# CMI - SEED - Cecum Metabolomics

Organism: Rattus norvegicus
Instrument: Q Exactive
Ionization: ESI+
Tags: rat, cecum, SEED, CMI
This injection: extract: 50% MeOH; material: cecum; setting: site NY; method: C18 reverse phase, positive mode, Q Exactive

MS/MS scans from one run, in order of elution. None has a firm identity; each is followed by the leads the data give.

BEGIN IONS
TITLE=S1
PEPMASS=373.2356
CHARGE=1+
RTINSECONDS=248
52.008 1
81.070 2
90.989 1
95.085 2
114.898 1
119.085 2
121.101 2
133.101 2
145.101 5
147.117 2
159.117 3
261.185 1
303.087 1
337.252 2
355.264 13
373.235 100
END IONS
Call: Ion formula probably C21H34NaO4+. Confidence 0.50.
Annotated peaks: 81.070 C6H9+; 95.085 C7H11+; 119.085 C9H11+; 121.101 C9H13+; 133.101 C10H13+; 145.101 C11H13+; 147.117 C11H15+; 159.117 C12H15+; 261.185 C17H25O2+; 373.235 precursor
Possible structures for C21H34O4 [M+Na]+ (probability): Tetrahydrocorticosterone, CC12CC(O)C3C(CCC4CC(O)CCC43C)C1CCC2C(=O)CO, p=0.38; not listed, p=0.62

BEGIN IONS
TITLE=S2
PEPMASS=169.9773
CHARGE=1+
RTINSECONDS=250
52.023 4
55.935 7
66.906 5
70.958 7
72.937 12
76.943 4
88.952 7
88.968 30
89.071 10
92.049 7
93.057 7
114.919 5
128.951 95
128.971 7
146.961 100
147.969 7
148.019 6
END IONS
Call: Likely inorganic or metal-containing ion. Confidence 0.80.

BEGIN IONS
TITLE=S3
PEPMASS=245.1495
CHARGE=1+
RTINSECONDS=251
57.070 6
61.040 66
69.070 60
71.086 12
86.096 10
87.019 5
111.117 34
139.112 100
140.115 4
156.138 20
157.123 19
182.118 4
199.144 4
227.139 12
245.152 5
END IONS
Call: Tentatively 2-(carbamoylcarbamoyl)-2-ethyl-3-methylhexanoic acid, CCCC(C)C(CC)(C(=O)O)C(=O)NC(N)=O (C11H20N2O4, [M+H]+). Confidence 0.67.
Annotated peaks: 57.070 C4H9+; 69.070 C5H9+; 71.086 C5H11+; 86.096 C5H12N+; 87.019 C2H3N2O2+; 111.117 C8H15+; 139.112 C9H15O+; 156.138 C9H18NO+ loss of C2H3NO3; 157.123 C9H17O2+ loss of C2H4N2O2; 199.144 C10H19N2O2+ loss of CH2O2; 227.139 C11H19N2O3+ loss of H2O; 245.152 precursor
Possible structures for C11H20N2O4 [M+H]+ (probability): 2-(carbamoylcarbamoyl)-2-ethyl-3-methylhexanoic acid, CCCC(C)C(CC)(C(=O)O)C(=O)NC(N)=O, p=0.67; not listed, p=0.33

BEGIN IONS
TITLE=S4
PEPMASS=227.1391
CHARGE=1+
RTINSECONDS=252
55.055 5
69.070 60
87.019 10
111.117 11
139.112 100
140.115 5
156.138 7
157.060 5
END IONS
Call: Tentatively pentobarbital, CCCC(C)C1(CC)C(=O)NC(=O)NC1=O (C11H18N2O3, [M+H]+). Likely class: Diazines. Confidence 0.66.
Annotated peaks: 55.055 C4H7+; 69.070 C5H9+; 87.019 C2H3N2O2+; 111.117 C8H15+; 139.112 C9H15O+ loss of C2H4N2O2; 156.138 C9H18NO+ loss of C2HNO2; 157.060 C6H9N2O3+ loss of C5H10
Possible structures for C11H18N2O3 [M+H]+ (probability): pentobarbital, CCCC(C)C1(CC)C(=O)NC(=O)NC1=O, p=0.66; Amobarbital, CCC1(CCC(C)C)C(=O)N=C(O)NC1=O, p=0.20; not listed, p=0.14

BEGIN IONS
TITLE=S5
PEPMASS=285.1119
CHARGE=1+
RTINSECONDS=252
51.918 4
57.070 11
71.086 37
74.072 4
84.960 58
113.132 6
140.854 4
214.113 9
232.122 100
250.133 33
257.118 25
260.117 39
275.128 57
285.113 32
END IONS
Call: Reads as calcium adduct ion (CaC11H21N2O4+). Confidence 0.53.

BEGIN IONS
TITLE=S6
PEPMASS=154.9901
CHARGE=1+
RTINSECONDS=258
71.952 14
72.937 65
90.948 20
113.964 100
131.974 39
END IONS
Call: Likely inorganic or metal-containing ion. Confidence 0.80.

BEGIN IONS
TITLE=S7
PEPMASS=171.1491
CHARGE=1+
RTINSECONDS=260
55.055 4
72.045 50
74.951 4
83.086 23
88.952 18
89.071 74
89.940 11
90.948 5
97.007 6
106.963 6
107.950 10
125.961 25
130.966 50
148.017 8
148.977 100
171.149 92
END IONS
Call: Ion formula probably C9H19N2O+.

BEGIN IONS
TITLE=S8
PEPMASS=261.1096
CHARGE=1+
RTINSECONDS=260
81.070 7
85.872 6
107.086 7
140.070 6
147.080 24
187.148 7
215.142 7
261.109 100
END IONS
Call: Ion formula probably C13H18NaO4+. Confidence 0.50.
Annotated peaks: 81.070 C6H9+; 107.086 C8H11+; 147.080 C10H11O+; 261.109 precursor
Possible structures for C13H18O4 [M+Na]+ (probability): COC(=O)CCC1(C)C2C=C(C(=O)O)CCC21, p=0.05; 4-(4-ethoxy-3-methylphenyl)-4-hydroxybutanoic acid, CCOc1ccc(C(O)CCC(=O)O)cc1C, p=0.05; CC(=O)CCCC(C)(C(=O)O)c1ccc(C)o1 (in silico), p=0.04; not listed, p=0.86

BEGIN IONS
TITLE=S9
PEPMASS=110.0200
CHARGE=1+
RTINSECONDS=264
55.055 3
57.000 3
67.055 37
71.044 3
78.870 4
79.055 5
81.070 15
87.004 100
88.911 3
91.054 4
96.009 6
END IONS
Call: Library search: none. Formula: undetermined.

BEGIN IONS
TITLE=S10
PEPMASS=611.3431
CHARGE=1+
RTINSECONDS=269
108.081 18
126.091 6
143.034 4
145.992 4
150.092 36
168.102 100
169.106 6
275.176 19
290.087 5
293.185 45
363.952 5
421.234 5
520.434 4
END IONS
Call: Likely formula C33H46N4O7 ([M+H]+, ion C33H47N4O7+). Likely class: Tetrapyrroles and derivatives. This scan alone may not settle the call. Confidence 0.79.
Annotated peaks: 108.081 C7H10N+; 126.091 C7H12NO+; 143.034 C6H7O4+; 150.092 C9H12NO+; 168.102 C9H14NO2+; 275.176 C16H23N2O2+; 293.185 C16H25N2O3+; 421.234 C22H33N2O6+

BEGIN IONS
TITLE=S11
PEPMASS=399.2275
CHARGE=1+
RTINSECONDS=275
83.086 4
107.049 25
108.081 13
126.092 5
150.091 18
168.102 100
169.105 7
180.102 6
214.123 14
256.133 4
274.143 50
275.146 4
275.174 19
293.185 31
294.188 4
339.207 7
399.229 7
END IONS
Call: Likely formula C23H30N2O4 ([M+H]+, ion C23H31N2O4+). Confidence 0.84.
Annotated peaks: 83.086 C6H11+; 107.049 C7H7O+; 108.081 C7H10N+; 126.092 C7H12NO+; 150.091 C9H12NO+; 168.102 C9H14NO2+; 180.102 C10H14NO2+; 214.123 C14H16NO+; 274.143 C16H20NO3+; 275.174 C16H23N2O2+; 293.185 C16H25N2O3+; 339.207 C21H27N2O2+ loss of C2H4O2; 399.229 precursor

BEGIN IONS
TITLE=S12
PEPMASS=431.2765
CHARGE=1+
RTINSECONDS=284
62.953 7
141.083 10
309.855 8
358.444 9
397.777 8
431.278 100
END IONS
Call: Ion formula C24H40NaO5+; adduct and structure open. This scan alone may not settle the call.

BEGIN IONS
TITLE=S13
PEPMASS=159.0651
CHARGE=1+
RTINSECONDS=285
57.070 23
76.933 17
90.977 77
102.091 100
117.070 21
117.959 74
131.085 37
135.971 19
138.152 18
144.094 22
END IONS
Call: Likely inorganic or metal-containing ion. This scan alone may not settle the call. Confidence 0.78.

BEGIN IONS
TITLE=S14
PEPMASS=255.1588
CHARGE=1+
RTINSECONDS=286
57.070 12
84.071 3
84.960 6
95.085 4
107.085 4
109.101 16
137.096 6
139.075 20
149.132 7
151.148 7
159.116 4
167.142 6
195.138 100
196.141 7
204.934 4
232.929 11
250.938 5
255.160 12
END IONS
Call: Likely formula C14H22O4 ([M+H]+, ion C14H23O4+). Confidence 0.87.
Annotated peaks: 57.070 C4H9+; 109.101 C8H13+; 137.096 C9H13O+; 139.075 C8H11O2+; 149.132 C11H17+; 151.148 C11H19+; 159.116 C12H15+ loss of C2H8O4; 167.142 C11H19O+ loss of C3H4O3; 195.138 C12H19O2+ loss of C2H4O2; 255.160 precursor

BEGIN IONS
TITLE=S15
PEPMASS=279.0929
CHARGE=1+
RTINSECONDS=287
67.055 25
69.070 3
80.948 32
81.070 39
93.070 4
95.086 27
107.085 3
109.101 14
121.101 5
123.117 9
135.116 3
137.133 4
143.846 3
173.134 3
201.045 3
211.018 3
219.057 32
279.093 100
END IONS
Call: Ion formula C18H16OP+; adduct and structure open.

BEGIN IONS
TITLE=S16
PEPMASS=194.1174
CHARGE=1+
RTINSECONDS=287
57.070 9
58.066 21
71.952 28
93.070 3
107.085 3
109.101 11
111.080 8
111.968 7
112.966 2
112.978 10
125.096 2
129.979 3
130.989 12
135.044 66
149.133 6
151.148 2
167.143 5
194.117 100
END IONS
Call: Likely formula C11H16NO2 ([M]+, ion C11H16NO2+). Confidence 0.78.
Annotated peaks: 57.070 C4H9+; 58.066 C3H8N+; 93.070 C7H9+; 109.101 C8H13+ loss of C3H3NO2; 111.080 C7H11O+ loss of C4H5NO; 135.044 C8H7O2+ loss of C3H9N; 194.117 precursor
Possible structures for C11H16NO2 [M]+ (probability): (4-carboxyphenyl)methyl-trimethylazanium, C[N+](C)(C)Cc1ccc(C(=O)O)cc1, p=0.48; (3-carboxyphenyl)methyl-trimethylazanium, C[N+](C)(C)Cc1cccc(C(=O)O)c1, p=0.03; not listed, p=0.49

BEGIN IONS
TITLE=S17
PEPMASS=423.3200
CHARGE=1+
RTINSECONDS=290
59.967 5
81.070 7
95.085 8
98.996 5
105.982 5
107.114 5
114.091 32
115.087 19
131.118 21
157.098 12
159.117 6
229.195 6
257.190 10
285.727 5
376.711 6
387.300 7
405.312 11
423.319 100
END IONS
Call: Likely formula C24H42N2O4 ([M+H]+, ion C24H43N2O4+). Confidence 0.84.
Annotated peaks: 81.070 C6H9+; 95.085 C7H11+; 98.996 C3HNO3+•; 114.091 C6H12NO+; 115.087 C5H11N2O+; 131.118 C6H15N2O+; 157.098 C7H13N2O2+; 159.117 C12H15+; 229.195 C17H25+; 387.300 C24H39N2O2+ loss of 2 H2O; 405.312 C24H41N2O3+ loss of H2O; 423.319 precursor

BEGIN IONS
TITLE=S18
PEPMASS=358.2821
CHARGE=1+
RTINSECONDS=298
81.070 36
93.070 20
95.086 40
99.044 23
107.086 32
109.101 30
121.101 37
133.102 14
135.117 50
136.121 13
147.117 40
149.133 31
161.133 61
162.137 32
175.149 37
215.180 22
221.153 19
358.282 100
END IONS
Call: Tentatively ChenoDeoxyCholic acid, CC(CCC(=O)O)C1CCC2C3C(O)CC4CC(O)CCC4(C)C3CCC12C or a related isomer (C24H40O4, [M+H-2H2O]+). Likely class: Steroids and steroid derivatives. The selected precursor is its M+1 isotope peak. Confidence 0.61.

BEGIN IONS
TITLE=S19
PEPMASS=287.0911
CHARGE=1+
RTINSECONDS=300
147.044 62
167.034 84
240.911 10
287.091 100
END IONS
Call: Likely Sakuranetin, COc1cc(O)c2c(c1)OC(c1ccc(O)cc1)CC2=O (C16H14O5, [M+H]+). Likely class: Flavonoids. Confidence 0.74.
Annotated peaks: 147.044 C9H7O2+; 167.034 C8H7O4+; 287.091 precursor
Possible structures for C16H14O5 [M+H]+ (probability): Sakuranetin, COc1cc(O)c2c(c1)OC(c1ccc(O)cc1)CC2=O, p=0.74; Helichrysetin, COc1cc(O)cc(O)c1C(=O)C=Cc1ccc(O)cc1, p=0.04; not listed, p=0.22

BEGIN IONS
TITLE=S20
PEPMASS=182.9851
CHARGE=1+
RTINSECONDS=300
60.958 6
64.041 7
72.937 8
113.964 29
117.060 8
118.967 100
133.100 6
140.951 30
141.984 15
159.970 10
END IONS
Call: Likely inorganic or metal-containing ion. Confidence 0.80.

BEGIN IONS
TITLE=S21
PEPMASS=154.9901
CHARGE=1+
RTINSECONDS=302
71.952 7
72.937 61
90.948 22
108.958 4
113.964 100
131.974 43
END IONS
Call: Likely inorganic or metal-containing ion. Confidence 0.80.

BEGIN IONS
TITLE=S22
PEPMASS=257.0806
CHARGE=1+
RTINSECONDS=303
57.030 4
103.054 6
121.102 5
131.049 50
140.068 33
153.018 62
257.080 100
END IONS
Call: Likely formula C15H12O4 ([M+H]+, ion C15H13O4+). Confidence 0.99.
Annotated peaks: 103.054 C8H7+; 131.049 C9H7O+; 153.018 C7H5O4+; 257.080 precursor
Possible structures for C15H12O4 [M+H]+ (probability): O=C1CC(=C2C=CCC=C2)Oc2cc(O)cc(O)c21 (in silico), p=0.10; Pinocembrin chalcone, O=C(C=Cc1ccccc1)c1c(O)cc(O)cc1O, p=0.07; not listed, p=0.83

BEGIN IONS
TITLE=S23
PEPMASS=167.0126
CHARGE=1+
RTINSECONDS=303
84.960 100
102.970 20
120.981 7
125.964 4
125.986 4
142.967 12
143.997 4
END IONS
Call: Likely inorganic or metal-containing ion. Confidence 0.80.

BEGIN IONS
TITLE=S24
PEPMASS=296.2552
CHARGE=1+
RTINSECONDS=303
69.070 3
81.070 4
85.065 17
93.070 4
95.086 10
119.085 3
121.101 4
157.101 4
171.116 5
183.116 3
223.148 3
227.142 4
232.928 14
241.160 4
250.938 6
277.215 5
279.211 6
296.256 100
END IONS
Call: Likely inorganic or metal-containing ion. This scan alone may not settle the call. Confidence 0.78.

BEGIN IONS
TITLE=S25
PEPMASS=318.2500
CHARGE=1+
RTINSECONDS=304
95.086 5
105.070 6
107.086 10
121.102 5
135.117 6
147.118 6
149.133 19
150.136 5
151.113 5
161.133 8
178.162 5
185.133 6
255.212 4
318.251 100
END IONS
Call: Ion formula probably C21H33O2+. The selected precursor is its M+1 isotope peak. Confidence 0.74.
